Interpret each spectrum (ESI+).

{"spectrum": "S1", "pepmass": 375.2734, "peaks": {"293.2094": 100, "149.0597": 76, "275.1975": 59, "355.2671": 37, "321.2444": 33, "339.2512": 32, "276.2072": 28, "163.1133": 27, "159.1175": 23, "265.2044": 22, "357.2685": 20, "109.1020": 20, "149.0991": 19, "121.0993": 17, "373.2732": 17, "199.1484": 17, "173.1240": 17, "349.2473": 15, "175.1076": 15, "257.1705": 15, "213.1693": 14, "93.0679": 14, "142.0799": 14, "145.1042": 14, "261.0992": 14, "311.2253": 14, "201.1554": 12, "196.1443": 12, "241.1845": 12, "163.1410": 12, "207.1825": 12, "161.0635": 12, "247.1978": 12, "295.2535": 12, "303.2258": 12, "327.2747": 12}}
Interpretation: Precursor loses HF to 355.2671, 2 H2O to 339.2512. Fragments with one fitting formula: 159.1175 C12H15+. Observed at 4.8 min.

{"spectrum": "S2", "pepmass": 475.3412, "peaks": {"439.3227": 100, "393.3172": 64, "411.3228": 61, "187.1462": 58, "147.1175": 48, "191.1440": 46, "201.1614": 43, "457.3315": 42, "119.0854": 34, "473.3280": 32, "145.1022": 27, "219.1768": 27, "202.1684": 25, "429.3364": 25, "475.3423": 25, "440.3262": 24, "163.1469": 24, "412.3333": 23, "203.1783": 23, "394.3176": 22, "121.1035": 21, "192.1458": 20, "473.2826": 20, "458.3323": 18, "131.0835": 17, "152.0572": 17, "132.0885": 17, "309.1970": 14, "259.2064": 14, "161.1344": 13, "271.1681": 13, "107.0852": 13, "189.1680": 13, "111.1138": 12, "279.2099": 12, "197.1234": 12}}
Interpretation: Ion formula C29H47O5+; adduct and structure open. Observed at 4.8 min.

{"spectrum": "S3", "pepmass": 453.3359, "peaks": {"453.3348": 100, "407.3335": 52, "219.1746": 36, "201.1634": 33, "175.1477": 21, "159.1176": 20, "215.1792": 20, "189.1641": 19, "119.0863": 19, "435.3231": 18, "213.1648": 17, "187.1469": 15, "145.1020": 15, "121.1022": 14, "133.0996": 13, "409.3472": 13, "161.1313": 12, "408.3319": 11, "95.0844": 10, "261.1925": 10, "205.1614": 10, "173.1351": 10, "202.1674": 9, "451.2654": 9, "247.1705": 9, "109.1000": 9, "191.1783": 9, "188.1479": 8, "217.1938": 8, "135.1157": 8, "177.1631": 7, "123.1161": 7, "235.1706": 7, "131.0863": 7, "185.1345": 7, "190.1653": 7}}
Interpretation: Ion formula C30H45O3+; adduct and structure open. A better scan would help confirm this. Observed at 4.9 min.

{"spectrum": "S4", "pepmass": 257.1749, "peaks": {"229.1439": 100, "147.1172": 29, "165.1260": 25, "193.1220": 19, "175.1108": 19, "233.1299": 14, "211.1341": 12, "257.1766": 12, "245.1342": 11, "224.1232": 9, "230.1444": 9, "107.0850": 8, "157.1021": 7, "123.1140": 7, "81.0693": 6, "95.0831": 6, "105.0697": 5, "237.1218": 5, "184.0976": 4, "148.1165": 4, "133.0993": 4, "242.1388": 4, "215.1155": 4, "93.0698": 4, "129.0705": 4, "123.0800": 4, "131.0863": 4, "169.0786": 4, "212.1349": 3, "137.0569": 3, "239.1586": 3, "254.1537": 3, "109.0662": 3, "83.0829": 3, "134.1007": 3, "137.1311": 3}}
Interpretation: Precursor loses C2H4 to 229.1439. Formula candidates: C14H25O4+ (score 0.55, explains 46%). If right, neutral C14H24O4, [M+H]+. Under C14H25O4+: main product ions: 229.1439 C12H21O4+, 193.1220 C12H17O2+, 175.1108 C12H15O+, 147.1172 C11H15+, 107.0850 C8H11+, 105.0697 C8H9+, 81.0693 C6H9+. Observed at 4.9 min.

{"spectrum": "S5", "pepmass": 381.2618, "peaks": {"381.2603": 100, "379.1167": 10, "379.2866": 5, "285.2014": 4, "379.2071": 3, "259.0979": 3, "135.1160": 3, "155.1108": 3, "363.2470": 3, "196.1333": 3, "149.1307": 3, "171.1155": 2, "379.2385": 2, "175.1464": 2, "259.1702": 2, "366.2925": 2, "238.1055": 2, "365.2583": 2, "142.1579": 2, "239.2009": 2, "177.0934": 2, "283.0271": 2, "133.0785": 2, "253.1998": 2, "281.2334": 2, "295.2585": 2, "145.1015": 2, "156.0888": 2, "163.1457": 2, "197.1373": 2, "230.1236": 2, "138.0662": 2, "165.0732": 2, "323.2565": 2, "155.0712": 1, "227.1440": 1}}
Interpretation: Fragments with one fitting formula: 145.1015 C11H13+, 135.1160 C10H15+. Observed at 5.0 min.

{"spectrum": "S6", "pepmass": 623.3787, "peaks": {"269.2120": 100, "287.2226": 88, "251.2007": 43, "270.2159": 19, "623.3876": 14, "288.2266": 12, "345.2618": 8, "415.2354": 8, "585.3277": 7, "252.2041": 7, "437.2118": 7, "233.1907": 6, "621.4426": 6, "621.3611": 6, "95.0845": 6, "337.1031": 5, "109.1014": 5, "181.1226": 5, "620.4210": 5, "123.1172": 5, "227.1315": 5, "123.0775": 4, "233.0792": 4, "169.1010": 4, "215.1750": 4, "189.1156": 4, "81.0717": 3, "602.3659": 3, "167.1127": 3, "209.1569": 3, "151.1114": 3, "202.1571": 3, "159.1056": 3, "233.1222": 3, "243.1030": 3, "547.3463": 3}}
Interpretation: Best ion formula, uncertain: C34H55O10+. Estimated probability 0.59. Observed at 5.1 min.
Fragment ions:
- 95.0845: C7H11+
- 109.1014: C8H13+
- 123.1172: C9H15+
- 181.1226: C11H17O2+
- 233.1907: C16H25O+
- 251.2007: C16H27O2+
- 269.2120: C16H29O3+
- 287.2226: C16H31O4+
- 345.2618: C19H37O5+

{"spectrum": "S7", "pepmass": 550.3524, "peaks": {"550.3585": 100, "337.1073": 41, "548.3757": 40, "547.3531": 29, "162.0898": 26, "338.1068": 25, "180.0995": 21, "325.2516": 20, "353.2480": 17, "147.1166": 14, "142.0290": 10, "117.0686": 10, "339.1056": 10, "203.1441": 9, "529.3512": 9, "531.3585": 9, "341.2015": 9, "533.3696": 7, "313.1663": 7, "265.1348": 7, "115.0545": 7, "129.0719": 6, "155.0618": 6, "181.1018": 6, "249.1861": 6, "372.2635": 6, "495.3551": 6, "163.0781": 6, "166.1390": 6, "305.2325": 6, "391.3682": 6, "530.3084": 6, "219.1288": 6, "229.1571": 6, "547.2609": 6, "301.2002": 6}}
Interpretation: Fragments with one fitting formula: 147.1166 C11H15+, 115.0545 C9H7+. Observed at 5.2 min.

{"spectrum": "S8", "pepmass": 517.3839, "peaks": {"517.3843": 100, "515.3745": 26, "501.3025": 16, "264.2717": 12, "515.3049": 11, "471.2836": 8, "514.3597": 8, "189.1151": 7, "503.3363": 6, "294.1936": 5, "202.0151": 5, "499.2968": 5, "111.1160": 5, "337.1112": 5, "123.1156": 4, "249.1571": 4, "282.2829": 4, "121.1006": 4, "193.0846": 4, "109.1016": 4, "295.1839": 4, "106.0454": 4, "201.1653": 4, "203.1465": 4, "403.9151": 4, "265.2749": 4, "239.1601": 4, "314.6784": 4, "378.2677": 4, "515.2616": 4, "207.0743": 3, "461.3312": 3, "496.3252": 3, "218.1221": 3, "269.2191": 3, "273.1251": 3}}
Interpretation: Fragments with one fitting formula: 121.1006 C9H13+, 111.1160 C8H15+, 109.1016 C8H13+. Observed at 5.2 min.

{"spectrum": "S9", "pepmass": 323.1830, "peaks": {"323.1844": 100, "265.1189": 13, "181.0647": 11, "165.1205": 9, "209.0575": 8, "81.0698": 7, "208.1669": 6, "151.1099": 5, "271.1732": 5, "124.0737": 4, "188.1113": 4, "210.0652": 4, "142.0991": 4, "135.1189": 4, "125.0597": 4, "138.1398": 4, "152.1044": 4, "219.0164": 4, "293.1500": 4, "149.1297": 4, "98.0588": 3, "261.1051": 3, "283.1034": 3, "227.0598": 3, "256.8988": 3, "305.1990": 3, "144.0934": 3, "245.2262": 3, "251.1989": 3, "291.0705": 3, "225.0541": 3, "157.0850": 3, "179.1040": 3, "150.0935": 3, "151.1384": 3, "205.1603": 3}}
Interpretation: Fragments with one fitting formula: 125.0597 C7H9O2+, 81.0698 C6H9+. Observed at 5.4 min.

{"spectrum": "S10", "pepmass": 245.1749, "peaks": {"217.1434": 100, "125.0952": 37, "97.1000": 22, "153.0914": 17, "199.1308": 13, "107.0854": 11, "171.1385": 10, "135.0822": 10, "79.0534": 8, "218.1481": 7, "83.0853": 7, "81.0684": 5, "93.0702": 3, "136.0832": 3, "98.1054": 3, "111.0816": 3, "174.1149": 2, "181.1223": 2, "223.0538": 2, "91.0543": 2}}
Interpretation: Likely Diethyl azelate, CCOC(=O)CCCCCCCC(=O)OCC (C13H24O4, [M+H]+). Estimated probability 0.79. Observed at 5.5 min.
Fragment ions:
- 79.0534: C6H7+
- 83.0853: C6H11+
- 107.0854: C8H11+
- 125.0952: C8H13O+
- 171.1385: C10H19O2+ (*CCCCCCCC(=O)OCC)
- 217.1434: C11H21O4+
Possible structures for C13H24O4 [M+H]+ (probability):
- Diethyl azelate, CCOC(=O)CCCCCCCC(=O)OCC, p=79%
- not listed, p=21%

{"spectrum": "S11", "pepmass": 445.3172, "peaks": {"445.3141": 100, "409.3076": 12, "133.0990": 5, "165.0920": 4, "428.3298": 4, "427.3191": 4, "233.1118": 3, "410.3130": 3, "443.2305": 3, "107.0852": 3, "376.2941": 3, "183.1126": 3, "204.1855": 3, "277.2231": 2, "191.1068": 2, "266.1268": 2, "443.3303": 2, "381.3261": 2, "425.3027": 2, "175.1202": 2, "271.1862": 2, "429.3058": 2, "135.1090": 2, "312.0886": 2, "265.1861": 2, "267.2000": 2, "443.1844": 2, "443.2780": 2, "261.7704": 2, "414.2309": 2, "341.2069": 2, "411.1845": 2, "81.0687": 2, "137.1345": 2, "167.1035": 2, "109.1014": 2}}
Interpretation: Fragments with one fitting formula: 109.1014 C8H13+, 107.0852 C8H11+. Observed at 5.6 min.

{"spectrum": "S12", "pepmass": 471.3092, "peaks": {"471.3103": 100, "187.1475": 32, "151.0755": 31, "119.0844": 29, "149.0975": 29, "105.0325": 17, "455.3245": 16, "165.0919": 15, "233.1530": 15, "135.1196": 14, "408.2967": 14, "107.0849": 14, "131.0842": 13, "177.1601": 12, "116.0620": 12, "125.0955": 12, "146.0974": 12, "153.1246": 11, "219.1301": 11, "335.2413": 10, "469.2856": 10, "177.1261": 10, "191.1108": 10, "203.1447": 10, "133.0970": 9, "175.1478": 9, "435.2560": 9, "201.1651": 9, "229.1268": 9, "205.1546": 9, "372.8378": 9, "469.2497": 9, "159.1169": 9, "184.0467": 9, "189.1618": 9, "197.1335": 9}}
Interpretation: Best ion formula, uncertain: C29H43O5+. A better scan would help confirm this. Observed at 5.7 min.

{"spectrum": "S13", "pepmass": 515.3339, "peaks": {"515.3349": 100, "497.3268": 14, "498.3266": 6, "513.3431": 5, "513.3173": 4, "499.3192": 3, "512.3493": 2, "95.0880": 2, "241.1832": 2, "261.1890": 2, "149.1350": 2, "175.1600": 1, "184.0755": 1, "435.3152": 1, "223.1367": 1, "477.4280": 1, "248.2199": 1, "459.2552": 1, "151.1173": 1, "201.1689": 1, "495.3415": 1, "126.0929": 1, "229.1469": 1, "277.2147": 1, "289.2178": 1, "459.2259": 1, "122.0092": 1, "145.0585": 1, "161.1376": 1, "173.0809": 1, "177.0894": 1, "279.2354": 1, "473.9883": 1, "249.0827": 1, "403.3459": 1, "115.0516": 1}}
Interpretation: Best ion formula, uncertain: C29H48NaO6+. Observed at 5.8 min.

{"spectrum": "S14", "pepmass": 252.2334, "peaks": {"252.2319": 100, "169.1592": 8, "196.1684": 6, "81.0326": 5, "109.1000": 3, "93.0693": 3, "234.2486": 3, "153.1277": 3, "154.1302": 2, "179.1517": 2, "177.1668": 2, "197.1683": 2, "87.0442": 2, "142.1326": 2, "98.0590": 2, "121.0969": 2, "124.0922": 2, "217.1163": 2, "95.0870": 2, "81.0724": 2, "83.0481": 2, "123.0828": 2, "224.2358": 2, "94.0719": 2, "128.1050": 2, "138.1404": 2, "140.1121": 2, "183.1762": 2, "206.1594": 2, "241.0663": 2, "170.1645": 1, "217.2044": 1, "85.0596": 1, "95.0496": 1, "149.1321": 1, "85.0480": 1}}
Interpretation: Fragments with one fitting formula: 169.1592 C11H21O+, 153.1277 C10H17O+, 149.1321 C11H17+, 95.0496 C6H7O+, 93.0693 C7H9+. Observed at 6.3 min.

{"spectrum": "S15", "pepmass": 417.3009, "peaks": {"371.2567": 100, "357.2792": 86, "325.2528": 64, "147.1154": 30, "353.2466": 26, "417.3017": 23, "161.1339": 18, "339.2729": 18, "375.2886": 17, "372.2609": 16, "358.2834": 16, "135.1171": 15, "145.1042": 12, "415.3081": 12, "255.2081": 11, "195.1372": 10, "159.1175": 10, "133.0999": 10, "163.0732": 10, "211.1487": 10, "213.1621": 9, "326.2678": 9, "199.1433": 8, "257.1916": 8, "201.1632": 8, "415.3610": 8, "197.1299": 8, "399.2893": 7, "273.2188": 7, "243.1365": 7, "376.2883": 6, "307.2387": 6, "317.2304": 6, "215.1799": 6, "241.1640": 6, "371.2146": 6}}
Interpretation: Best ion formula, uncertain: C26H41O4+. Estimated probability 0.83. Observed at 6.3 min.
Fragment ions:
- 135.1171: C10H15+
- 159.1175: C12H15+
- 195.1372: C12H19O2+
- 201.1632: C15H21+
- 211.1487: C16H19+
- 215.1799: C16H23+
- 325.2528: C23H33O+
- 353.2466: C24H33O2+
- 357.2792: C24H37O2+
- 371.2567: C24H35O3+
- 375.2886: C24H39O3+
- 399.2893: C26H39O3+
- 417.3017: C26H41O4+ precursor
Possible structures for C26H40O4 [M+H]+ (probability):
- CC(=O)OC1CCC2(C)C(=CCC3C2CCC2(C)C(C(C)CCC(=O)O)CCC32)C1, p=12%
- C=CC1C(OC)OC23CCC1C2(C)CCC1C3CCC2CC(OC(C)=O)CCC21C, p=10%
- CCOC(=O)CCC(C)C1CCC2C3C(=O)CC4CCCCC4(C)C3CC(=O)C12C, p=6%
- not listed, p=72%

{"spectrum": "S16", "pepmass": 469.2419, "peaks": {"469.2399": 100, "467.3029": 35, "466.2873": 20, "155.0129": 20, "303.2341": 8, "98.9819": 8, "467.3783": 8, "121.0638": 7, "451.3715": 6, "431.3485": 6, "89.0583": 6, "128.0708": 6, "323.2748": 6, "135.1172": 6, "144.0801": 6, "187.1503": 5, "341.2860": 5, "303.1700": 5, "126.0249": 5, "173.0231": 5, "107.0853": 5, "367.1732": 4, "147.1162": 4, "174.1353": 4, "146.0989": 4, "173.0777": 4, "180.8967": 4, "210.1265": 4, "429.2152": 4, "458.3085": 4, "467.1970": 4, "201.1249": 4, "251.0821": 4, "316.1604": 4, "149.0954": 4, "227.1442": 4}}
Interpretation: Fragments with one fitting formula: 147.1162 C11H15+, 144.0801 C10H10N+, 135.1172 C10H15+, 128.0708 C6H10NO2+, 107.0853 C8H11+. Observed at 6.3 min.

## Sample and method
Sample origin: Homo sapiens
MS platform: maXis
Material: feces
Study: Danone fermentation study
